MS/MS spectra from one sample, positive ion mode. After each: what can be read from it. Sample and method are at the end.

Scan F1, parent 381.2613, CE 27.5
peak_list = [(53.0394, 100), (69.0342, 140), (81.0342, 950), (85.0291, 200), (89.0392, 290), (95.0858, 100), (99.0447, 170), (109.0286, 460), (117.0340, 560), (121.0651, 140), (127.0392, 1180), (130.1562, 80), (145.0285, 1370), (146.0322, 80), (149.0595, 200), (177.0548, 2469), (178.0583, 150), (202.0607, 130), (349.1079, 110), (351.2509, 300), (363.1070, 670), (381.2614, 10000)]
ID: Ranked ion formulas (unconfirmed): C20H38NaO5+ 0.10. Precursor loses CH2O to 351.2509. Small ions: 127.0392 C6H7O3+, 121.0651 C8H9O+, 109.0286 C6H5O2+, 99.0447 C5H7O2+, 89.0392 C7H5+.

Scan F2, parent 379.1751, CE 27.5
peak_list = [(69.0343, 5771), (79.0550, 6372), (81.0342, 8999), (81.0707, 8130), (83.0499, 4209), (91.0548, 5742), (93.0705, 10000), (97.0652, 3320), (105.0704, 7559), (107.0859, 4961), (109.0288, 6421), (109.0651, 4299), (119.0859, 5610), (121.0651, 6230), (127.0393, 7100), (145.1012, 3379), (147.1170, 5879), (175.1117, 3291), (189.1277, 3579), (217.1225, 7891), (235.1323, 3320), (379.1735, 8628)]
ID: Precursor loses C6H10O5 to 217.1225. Small ions: 147.1170 C11H15+, 145.1012 C11H13+, 127.0393 C6H7O3+, 121.0651 C8H9O+, 119.0859 C9H11+, 109.0651 C7H9O+, 109.0288 C6H5O2+, 107.0859 C8H11+, 105.0704 C8H9+, 97.0652 C6H9O+, 91.0548 C7H7+. Commonly read as 91.0548 (benzyl or tropylium), though other structures fit.

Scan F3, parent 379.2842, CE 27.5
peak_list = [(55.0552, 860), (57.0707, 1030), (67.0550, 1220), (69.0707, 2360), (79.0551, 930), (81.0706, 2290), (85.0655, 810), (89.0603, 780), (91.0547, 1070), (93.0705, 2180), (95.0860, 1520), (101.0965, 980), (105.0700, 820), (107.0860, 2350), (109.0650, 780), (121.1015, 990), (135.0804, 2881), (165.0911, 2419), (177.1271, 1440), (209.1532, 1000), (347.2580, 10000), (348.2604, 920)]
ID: Ion C23H39O4+, likely [M+H]+ of C23H38O4; structure open.
Peak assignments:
m/z 55.0552 C4H7+
m/z 57.0707 C4H9+
m/z 67.0550 C5H7+
m/z 69.0707 C5H9+
m/z 79.0551 C6H7+
m/z 81.0706 C6H9+
m/z 85.0655 C5H9O+
m/z 91.0547 C7H7+
m/z 93.0705 C7H9+
m/z 95.0860 C7H11+
m/z 101.0965 C6H13O+
m/z 105.0700 C8H9+
m/z 107.0860 C8H11+
m/z 109.0650 C7H9O+
m/z 121.1015 C9H13+
m/z 135.0804 C9H11O+
m/z 165.0911 C10H13O2+
m/z 177.1271 C12H17O+
m/z 209.1532 C13H21O2+ (loss of C10H18O2)
m/z 347.2580 C22H35O3+ (loss of CH4O)

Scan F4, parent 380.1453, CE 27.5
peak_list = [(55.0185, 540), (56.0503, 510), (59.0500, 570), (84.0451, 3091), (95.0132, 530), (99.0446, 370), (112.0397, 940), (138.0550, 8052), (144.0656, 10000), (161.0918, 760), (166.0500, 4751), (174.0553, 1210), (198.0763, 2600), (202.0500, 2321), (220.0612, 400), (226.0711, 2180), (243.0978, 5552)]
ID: Ion C17H22N3O7+, likely [M+H]+ of C17H21N3O7; structure open.
Peak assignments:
m/z 55.0185 C3H3O+
m/z 56.0503 C3H6N+
m/z 59.0500 C3H7O+
m/z 84.0451 C4H6NO+
m/z 95.0132 C5H3O2+
m/z 112.0397 C5H6NO2+
m/z 138.0550 C7H8NO2+
m/z 144.0656 C6H10NO3+
m/z 161.0918 C6H13N2O3+
m/z 166.0500 C8H8NO3+
m/z 174.0553 C10H8NO2+
m/z 198.0763 C9H12NO4+ (loss of C8H10N2O3)
m/z 202.0500 C11H8NO3+ (loss of C6H14N2O4)
m/z 220.0612 C11H10NO4+ (loss of C6H12N2O3)
m/z 226.0711 C10H12NO5+ (loss of C7H10N2O2)
m/z 243.0978 C10H15N2O5+ (loss of C7H7NO2)

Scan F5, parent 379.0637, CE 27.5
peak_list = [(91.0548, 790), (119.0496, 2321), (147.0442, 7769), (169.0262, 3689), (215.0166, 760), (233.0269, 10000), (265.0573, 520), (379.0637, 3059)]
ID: Tentatively Coumaroyl + C6H9O8, O=C(C=Cc1ccc(O)cc1)OC(C(=O)O)C(O)C(O)C(O)C(=O)O (C15H16O10, [M+Na]+).
Peak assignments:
m/z 91.0548 C7H7+
m/z 119.0496 C8H7O+
m/z 147.0442 C9H7O2+
m/z 169.0262 C9H6NaO2+
m/z 215.0166 C6H8NaO7+ (loss of C9H8O3)
m/z 233.0269 C6H10NaO8+ (loss of C9H6O2)
m/z 379.0637 C15H16NaO10+ precursor
Possible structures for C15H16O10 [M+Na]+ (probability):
0.66 Coumaroyl + C6H9O8, O=C(C=Cc1ccc(O)cc1)OC(C(=O)O)C(O)C(O)C(O)C(=O)O
0.34 something else

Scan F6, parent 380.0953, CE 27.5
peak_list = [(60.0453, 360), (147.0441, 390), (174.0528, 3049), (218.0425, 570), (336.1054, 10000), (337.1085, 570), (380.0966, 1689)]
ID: Ranked ion formulas (unconfirmed): C15H19NNaO9+ 0.50. Top candidate: [M+Na]+ of C15H19NO9. Under C15H19NNaO9+: fragment formulas: 336.1054 C14H19NNaO7+, 218.0425 C9H9NNaO4+, 174.0528 C8H9NNaO2+. Precursor loses CO2 to 336.1054.

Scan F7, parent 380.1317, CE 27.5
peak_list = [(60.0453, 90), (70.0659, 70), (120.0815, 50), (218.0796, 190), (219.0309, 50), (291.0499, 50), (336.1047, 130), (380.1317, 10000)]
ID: Tentative composition C16H23NNaO8+.
Peak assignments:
m/z 60.0453 C2H6NO+
m/z 70.0659 C4H8N+
m/z 120.0815 C8H10N+
m/z 218.0796 C10H13NNaO3+ (loss of C6H10O5)
m/z 380.1317 C16H23NNaO8+ precursor

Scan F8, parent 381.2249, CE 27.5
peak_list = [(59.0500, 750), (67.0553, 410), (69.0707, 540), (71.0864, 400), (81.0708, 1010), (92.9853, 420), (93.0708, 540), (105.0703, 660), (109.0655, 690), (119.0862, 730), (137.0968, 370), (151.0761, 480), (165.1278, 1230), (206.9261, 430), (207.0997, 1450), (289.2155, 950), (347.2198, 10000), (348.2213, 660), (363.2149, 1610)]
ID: Ranked ion formulas (unconfirmed): C19H34NaO6+ 0.08. Precursor loses H2O to 363.2149. Small ions: 165.1278 C11H17O+, 105.0703 C8H9+.

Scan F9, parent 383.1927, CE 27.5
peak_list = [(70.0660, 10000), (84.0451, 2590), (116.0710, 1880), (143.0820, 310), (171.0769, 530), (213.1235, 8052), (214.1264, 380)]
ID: Ion C17H27N4O6+, likely [M+H]+ of C17H26N4O6; structure open.
Peak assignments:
m/z 70.0660 C4H8N+
m/z 84.0451 C4H6NO+
m/z 116.0710 C5H10NO2+
m/z 171.0769 C7H11N2O3+
m/z 213.1235 C10H17N2O3+ (loss of C7H10N2O3)
Possible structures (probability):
0.09 CC=C(NC(=O)C(N)CO)C(=O)N1CCCC1C(=O)N1CCCC1C(=O)O as [M+H]+ (in silico)
0.09 CC(=O)NC(CCC(N)=O)C(=O)N1CCCC1C(=O)N1CCCC1C(=O)O as [M+H]+ (in silico)
0.07 CC(O)C(NC(=O)C(N)CO)C(=O)N1CCCC1C(=O)N1CCCC1C(=O)O as [M+H-H2O]+
0.75 something else

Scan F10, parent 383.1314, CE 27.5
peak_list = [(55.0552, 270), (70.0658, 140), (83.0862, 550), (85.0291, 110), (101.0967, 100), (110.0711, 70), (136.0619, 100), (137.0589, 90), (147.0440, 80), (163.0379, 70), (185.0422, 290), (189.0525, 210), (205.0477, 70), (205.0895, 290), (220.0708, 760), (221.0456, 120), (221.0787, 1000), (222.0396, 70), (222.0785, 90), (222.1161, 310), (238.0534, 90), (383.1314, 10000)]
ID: Precursor loses C6H10O5 to 221.0787. Small ions: 136.0619 C5H6N5+, 110.0711 C5H8N3+, 101.0967 C6H13O+.

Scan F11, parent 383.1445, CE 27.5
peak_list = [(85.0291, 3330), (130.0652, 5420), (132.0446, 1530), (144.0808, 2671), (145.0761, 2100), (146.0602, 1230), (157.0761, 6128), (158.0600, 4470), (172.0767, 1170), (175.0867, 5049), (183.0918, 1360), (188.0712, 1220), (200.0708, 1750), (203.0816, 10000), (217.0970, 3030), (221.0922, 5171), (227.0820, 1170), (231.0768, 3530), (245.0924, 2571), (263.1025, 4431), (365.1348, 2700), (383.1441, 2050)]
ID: Ranked ion formulas (unconfirmed): C17H23N2O8+ 0.61. Top candidate: [M+H]+ of C17H22N2O8. Under C17H23N2O8+: fragment formulas: 365.1348 C17H21N2O7+, 263.1025 C13H15N2O4+, 245.0924 C13H13N2O3+, 231.0768 C12H11N2O3+, 221.0922 C11H13N2O3+, 217.0970 C12H13N2O2+, 203.0816 C11H11N2O2+, 200.0708 C12H10NO2+, 188.0712 C11H10NO2+, 183.0918 C12H11N2+, 175.0867 C10H11N2O+, 172.0767 C11H10NO+, 158.0600 C10H8NO+, 157.0761 C10H9N2+, 146.0602 C9H8NO+, 145.0761 C9H9N2+, 144.0808 C10H10N+, 132.0446 C8H6NO+, 130.0652 C9H8N+, 85.0291 C4H5O2+. Precursor loses H2O to 365.1348, C6H10O5 to 221.0922, C6H12O6 to 203.0816.

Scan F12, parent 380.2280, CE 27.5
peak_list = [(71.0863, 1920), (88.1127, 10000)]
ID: Ranked ion formulas (unconfirmed): C17H34NO8+ 0.68. Small ions: 88.1127 C5H14N+.

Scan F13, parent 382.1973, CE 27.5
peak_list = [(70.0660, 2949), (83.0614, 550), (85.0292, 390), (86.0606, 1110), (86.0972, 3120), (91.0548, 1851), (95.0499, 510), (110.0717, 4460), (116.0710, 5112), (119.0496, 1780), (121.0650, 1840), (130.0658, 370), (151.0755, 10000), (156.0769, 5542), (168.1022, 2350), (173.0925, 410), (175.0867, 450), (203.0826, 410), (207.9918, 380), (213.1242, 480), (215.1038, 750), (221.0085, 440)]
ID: Tentative composition C18H28N3O6+. Class: Carboxylic acids and derivatives.
Peak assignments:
m/z 70.0660 C4H8N+
m/z 83.0614 C4H7N2+
m/z 86.0606 C4H8NO+
m/z 86.0972 C5H12N+
m/z 91.0548 C7H7+
m/z 95.0499 C6H7O+
m/z 110.0717 C5H8N3+
m/z 116.0710 C5H10NO2+
m/z 119.0496 C8H7O+
m/z 121.0650 C8H9O+
m/z 151.0755 C9H11O2+
m/z 156.0769 C6H10N3O2+
m/z 168.1022 C9H14NO2+
m/z 173.0925 C7H13N2O3+
m/z 175.0867 C10H11N2O+
m/z 203.0826 C11H11N2O2+ (loss of C7H17NO4)
m/z 213.1242 C10H17N2O3+ (loss of C8H11NO3)
m/z 215.1038 C9H15N2O4+ (loss of C9H13NO2)

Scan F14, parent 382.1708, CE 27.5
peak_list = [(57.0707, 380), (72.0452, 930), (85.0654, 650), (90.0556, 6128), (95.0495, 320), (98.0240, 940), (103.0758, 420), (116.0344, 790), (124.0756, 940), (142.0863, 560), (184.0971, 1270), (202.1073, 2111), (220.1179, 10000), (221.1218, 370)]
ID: Tentatively CC(C)(COC1OC(CO)C(O)C(O)C1O)C(O)C(=O)NCCC(=O)O or a related isomer (C15H27NO10, [M+H]+). Class: Fatty Acyls.
Peak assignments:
m/z 72.0452 C3H6NO+
m/z 85.0654 C5H9O+
m/z 90.0556 C3H8NO2+
m/z 98.0240 C4H4NO2+
m/z 103.0758 C5H11O2+
m/z 116.0344 C4H6NO3+
m/z 124.0756 C7H10NO+
m/z 142.0863 C7H12NO2+
m/z 184.0971 C9H14NO3+ (loss of C6H14O7)
m/z 202.1073 C9H16NO4+ (loss of C6H12O6)
m/z 220.1179 C9H18NO5+ (loss of C6H10O5)
Possible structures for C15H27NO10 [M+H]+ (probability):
0.23 CC(C)(COC1OC(CO)C(O)C(O)C1O)C(O)C(=O)NCCC(=O)O
0.77 something else

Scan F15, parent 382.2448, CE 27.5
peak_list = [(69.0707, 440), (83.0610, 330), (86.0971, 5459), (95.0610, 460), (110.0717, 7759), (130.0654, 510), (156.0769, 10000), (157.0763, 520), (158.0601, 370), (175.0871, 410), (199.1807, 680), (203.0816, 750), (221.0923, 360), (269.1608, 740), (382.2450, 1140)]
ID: Tentatively CCC(C)C(NC(=O)C(N)CC(C)C)C(=O)NC(Cc1cnc[nH]1)C(=O)O or a related isomer (C18H31N5O4, [M+H]+). Class: Polypeptides.
Peak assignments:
m/z 69.0707 C5H9+
m/z 86.0971 C5H12N+
m/z 95.0610 C5H7N2+
m/z 110.0717 C5H8N3+
m/z 130.0654 C9H8N+
m/z 156.0769 C6H10N3O2+
m/z 157.0763 C10H9N2+
m/z 175.0871 C10H11N2O+
m/z 199.1807 C11H23N2O+ (loss of C7H9N3O3)
m/z 203.0816 C11H11N2O2+ (loss of C7H21N3O2)
m/z 269.1608 C12H21N4O3+ (loss of C6H11NO)
m/z 382.2450 C18H32N5O4+ precursor

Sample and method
Study organism: Persicaria chinensis
MS platform: Q Exactive
Dataset: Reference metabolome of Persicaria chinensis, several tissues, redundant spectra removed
